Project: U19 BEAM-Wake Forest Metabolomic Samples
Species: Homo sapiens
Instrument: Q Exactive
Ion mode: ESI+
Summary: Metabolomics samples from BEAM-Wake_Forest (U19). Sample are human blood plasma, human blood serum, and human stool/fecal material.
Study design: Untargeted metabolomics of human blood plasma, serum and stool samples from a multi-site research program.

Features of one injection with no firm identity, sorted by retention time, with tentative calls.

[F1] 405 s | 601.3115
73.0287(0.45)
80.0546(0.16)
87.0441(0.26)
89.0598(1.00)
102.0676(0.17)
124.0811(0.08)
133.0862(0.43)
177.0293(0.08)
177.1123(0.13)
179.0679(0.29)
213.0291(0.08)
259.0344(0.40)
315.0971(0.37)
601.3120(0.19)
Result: Ion formula probably C28H51NaO10P+. A better scan would help confirm this.
Peak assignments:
- 601.3120 precursor
- 315.0971 C12H21NaO6P+
- 259.0344 C8H13NaO6P+
- 213.0291 C7H11NaO4P+
- 179.0679 C8H12NaO3+
- 177.1123 C8H17O4+
- 177.0293 C4H11NaO4P+
- 133.0862 C6H13O3+
- 89.0598 C4H9O2+
- 87.0441 C4H7O2+
- 73.0287 C3H5O2+

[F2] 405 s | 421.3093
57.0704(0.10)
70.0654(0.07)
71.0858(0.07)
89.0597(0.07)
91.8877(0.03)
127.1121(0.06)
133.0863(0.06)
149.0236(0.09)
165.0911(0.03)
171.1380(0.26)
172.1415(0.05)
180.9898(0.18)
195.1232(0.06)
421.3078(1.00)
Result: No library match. Formula: undetermined. By mass alone: 171.1380 C10H19O2+, 165.0911 C10H13O2+, 133.0863 C6H13O3+, 127.1121 C8H15O+, 89.0597 C4H9O2+, 71.0858 C5H11+, 70.0654 C4H8N+, 57.0704 C4H9+.

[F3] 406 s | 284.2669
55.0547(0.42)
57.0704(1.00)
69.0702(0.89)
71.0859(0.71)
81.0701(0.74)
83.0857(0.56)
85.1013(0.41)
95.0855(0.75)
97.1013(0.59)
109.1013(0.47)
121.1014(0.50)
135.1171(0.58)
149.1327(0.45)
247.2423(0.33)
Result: Ion formula probably C18H35O2+. What was isolated is the M+1 isotope of that ion.

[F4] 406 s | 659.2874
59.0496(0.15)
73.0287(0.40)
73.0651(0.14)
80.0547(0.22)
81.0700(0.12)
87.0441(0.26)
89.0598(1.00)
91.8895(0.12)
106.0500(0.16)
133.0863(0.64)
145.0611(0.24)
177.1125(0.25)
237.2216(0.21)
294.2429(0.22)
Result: C33H50NaO8P2+; most likely C33H50O8P2 as [M+Na]+. No structure assigned. This ion alone may not settle the call.
Peak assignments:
- 237.2216 C16H29O+
- 87.0441 C4H7O2+
- 81.0700 C6H9+
- 73.0651 C4H9O+
- 73.0287 C3H5O2+
- 59.0496 C3H7O+

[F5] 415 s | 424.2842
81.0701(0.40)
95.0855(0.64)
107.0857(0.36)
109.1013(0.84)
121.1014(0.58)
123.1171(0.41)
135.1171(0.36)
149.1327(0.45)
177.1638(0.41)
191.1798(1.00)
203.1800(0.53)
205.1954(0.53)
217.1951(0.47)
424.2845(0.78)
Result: C27H38NO3+; most likely C27H37NO3 as [M+H]+. No structure assigned. A better scan would help confirm this.
Ranked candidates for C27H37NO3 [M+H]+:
- O=C(C=CC=CCCCCCCCCC=Cc1ccc2c(c1)OCO2)N1CCCCC1 (in silico) (0.16)
- none of these (0.84)
Peak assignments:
- 424.2845 precursor
- 217.1951 C16H25+
- 205.1954 C15H25+
- 203.1800 C15H23+
- 191.1798 C14H23+
- 177.1638 C13H21+
- 149.1327 C11H17+
- 135.1171 C10H15+
- 123.1171 C9H15+
- 121.1014 C9H13+
- 109.1013 C8H13+
- 107.0857 C8H11+
- 95.0855 C7H11+
- 81.0701 C6H9+

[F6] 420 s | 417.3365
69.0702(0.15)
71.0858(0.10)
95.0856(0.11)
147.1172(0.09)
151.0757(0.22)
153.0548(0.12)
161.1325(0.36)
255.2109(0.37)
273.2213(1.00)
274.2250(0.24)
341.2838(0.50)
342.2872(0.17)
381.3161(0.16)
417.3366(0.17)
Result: [M+H]+ of C27H44O3; a weak lead is Tigogenin, CC1CCC2(OC1)OC1CC3C4CCC5CC(O)CCC5(C)C4CCC3(C)C1C2C or something close to it. Likely class: Prenol lipids.
Peak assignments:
- 417.3366 precursor
- 381.3161 C27H41O+ loss of 2 H2O
- 341.2838 C24H37O+ loss of C3H8O2
- 273.2213 C19H29O+
- 255.2109 C19H27+
- 161.1325 C12H17+
- 153.0548 C8H9O3+
- 151.0757 C9H11O2+
- 147.1172 C11H15+
- 95.0856 C7H11+
- 71.0858 C5H11+
- 69.0702 C5H9+

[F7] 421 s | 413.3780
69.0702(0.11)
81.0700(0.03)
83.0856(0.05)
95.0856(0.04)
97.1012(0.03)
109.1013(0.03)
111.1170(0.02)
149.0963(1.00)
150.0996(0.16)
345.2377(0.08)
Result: C29H49O+; most likely C29H48O as [M+H]+. No structure assigned.
Ranked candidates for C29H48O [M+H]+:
- CC(C)=CCCC(C)CCCC(C)CCCC1(C)CCc2c(C)cc(C)c(C)c2O1 (in silico) (0.10)
- none of these (0.90)
Peak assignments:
- 149.0963 C10H13O+
- 95.0856 C7H11+
- 83.0856 C6H11+
- 69.0702 C5H9+

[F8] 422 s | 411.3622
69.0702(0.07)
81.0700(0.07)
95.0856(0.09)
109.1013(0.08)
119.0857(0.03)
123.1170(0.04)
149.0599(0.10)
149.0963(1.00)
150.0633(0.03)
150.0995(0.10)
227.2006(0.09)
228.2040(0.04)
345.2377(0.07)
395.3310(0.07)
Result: C29H47O+; most likely C29H46O as [M+H]+. No structure assigned. Likely class: Prenol lipids.
Ranked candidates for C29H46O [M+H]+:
- CC(C)=CCCC(C)CCCC(C)=CCCC1(C)CCc2cc(C)c(C)c(C)c2O1 (0.13)
- CC(C)=CCCC(C)=CCCC(C)CCCC1(C)CCc2c(C)cc(C)c(C)c2O1 (in silico) (0.07)
- none of these (0.80)
Peak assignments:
- 395.3310 C28H43O+ loss of CH4
- 149.0963 C10H13O+
- 123.1170 C9H15+
- 109.1013 C8H13+
- 95.0856 C7H11+
- 81.0700 C6H9+
- 69.0702 C5H9+
